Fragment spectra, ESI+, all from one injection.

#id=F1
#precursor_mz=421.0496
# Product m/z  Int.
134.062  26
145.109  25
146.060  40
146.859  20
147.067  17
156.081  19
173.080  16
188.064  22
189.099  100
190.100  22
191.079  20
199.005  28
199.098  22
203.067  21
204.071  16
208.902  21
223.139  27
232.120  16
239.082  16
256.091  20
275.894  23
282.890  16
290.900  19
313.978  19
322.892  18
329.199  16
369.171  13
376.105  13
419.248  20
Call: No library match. Candidate ion formulas, none certain: C9H19N4O11P2+ 0.19. Retention time: 237 s.

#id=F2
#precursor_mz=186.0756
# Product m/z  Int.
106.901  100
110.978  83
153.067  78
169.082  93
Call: Tentative composition C8H12NO4+. Much of the strong signal is not assigned to this ion. Retention time: 259 s.

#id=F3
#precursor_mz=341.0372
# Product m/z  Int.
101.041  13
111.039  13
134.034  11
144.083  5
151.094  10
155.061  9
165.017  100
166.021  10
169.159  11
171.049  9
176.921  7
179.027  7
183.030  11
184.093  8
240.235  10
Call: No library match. Candidate ion formulas, none certain: C12H13N4O4S2+ 0.14. Retention time: 311 s.

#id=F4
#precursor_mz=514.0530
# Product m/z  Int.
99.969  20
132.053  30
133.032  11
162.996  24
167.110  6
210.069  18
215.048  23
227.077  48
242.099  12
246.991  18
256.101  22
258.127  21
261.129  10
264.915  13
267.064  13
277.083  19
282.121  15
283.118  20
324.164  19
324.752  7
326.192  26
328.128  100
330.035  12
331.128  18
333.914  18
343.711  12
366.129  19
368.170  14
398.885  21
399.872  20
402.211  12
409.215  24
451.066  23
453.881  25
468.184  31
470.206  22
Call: Tentative composition C25H22BrKN3O2+. Another ion of the same compound would help confirm this. Retention time: 268 s.

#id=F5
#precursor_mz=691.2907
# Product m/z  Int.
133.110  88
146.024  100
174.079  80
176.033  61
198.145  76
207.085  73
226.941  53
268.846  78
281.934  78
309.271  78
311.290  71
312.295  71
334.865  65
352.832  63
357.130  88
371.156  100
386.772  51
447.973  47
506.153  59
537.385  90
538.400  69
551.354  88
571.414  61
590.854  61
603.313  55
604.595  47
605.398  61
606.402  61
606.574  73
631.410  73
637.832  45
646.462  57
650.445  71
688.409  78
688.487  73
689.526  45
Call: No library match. No confident formula. Retention time: 437 s.

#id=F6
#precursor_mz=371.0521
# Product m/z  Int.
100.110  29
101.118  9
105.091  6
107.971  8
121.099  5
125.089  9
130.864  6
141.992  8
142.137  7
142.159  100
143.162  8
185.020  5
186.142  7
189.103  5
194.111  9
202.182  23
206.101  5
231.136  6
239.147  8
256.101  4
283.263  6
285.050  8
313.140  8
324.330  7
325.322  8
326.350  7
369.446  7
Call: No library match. No confident formula. Small ions: 142.159 C9H20N+, 105.091 C5H13O2+. Retention time: 364 s.

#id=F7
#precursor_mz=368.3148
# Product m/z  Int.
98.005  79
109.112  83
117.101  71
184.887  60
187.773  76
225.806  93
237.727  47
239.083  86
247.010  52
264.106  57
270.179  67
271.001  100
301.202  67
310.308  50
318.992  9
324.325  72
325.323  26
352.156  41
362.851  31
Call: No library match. No confident formula. Mass differences fit CO2 to 324.325. Small ions: 117.101 C5H13N2O+. Retention time: 443 s.

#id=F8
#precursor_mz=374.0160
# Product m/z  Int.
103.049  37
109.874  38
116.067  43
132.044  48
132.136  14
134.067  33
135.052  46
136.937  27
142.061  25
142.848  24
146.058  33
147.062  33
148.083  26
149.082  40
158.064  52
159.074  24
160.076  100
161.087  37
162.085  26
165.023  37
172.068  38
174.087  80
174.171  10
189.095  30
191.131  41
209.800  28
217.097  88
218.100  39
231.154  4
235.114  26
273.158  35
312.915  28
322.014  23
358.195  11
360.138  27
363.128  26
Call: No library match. No confident formula. Small ions: 103.049 C3H7N2O2+. Retention time: 252 s.

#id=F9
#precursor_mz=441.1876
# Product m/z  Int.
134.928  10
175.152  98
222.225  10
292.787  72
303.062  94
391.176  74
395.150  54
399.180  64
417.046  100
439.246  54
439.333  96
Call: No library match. No confident formula. Mass differences fit C2H2O to 399.180, C2H6O to 395.150. Retention time: 454 s.

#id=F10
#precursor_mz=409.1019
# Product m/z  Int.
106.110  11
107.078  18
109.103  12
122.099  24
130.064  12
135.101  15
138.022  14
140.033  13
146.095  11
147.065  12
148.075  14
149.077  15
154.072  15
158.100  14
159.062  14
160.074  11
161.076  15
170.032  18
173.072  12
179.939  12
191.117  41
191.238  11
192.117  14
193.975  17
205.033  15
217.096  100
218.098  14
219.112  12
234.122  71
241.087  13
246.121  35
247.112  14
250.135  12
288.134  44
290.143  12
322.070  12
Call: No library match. No confident formula. Small ions: 135.101 C6H15O3+, 109.103 C8H13+. Retention time: 237 s.

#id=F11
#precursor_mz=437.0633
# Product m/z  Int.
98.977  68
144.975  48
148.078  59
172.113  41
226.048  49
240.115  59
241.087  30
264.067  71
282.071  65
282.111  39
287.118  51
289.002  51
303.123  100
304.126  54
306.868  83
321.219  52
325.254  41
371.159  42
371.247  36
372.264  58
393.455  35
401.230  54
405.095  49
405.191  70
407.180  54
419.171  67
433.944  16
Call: Composition C14H13ClF6N6Na+; not identified further. Another ion of the same compound would help confirm this. Retention time: 318 s.

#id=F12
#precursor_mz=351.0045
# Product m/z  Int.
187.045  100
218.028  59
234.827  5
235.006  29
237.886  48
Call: Tentative composition C11H16N2O3PS3+. (p = 0.78). Retention time: 153 s.

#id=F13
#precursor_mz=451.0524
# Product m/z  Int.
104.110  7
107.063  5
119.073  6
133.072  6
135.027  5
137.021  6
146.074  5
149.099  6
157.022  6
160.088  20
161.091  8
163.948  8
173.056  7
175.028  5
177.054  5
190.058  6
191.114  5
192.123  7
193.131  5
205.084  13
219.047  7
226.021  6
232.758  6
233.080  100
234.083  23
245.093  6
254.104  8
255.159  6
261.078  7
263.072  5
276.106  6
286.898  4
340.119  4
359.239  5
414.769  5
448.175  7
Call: Likely CCC(=O)NC(NC(=S)N1CC2CC(C1)c1cccc(=O)n1C2)C(Cl)(Cl)Cl (C17H21Cl3N4O2S, [M+H]+). (p = 0.70). Retention time: 236 s.
Candidates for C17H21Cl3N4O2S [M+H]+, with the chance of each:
CCC(=O)NC(NC(=S)N1CC2CC(C1)c1cccc(=O)n1C2)C(Cl)(Cl)Cl 0.70
something else 0.30

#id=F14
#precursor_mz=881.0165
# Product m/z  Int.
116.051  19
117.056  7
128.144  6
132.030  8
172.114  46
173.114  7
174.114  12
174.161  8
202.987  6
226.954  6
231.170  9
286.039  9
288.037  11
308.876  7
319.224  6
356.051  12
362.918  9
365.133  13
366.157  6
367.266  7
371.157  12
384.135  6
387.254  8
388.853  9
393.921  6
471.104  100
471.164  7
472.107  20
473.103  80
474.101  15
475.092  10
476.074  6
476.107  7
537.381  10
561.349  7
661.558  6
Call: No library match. No confident formula. Small ions: 174.161 C8H20N3O+, 128.144 C8H18N+. Retention time: 470 s.

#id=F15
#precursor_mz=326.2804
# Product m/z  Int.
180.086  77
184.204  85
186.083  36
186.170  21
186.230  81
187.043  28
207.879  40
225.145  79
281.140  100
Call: Tentative composition C21H37NNa+. Another ion of the same compound would help confirm this. Retention time: 371 s.

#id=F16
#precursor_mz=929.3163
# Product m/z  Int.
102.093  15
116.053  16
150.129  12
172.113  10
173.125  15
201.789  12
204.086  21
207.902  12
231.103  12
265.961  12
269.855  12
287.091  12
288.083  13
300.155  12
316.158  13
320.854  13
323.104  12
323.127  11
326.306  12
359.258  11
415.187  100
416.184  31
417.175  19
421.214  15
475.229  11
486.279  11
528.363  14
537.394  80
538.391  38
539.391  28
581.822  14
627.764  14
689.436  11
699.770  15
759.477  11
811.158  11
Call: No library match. No confident formula. Small ions: 150.129 C10H16N+, 102.093 C5H12NO+. Retention time: 453 s.

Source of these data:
Acquired on: maXis
Study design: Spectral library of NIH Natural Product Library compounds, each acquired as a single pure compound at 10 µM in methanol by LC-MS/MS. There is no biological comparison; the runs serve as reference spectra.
Run details: run type: standard; method: Bruker maXis qTOF, positive ESI, C18 reversed phase LC-MS/MS
Study: NIH Natural Products Library
Repository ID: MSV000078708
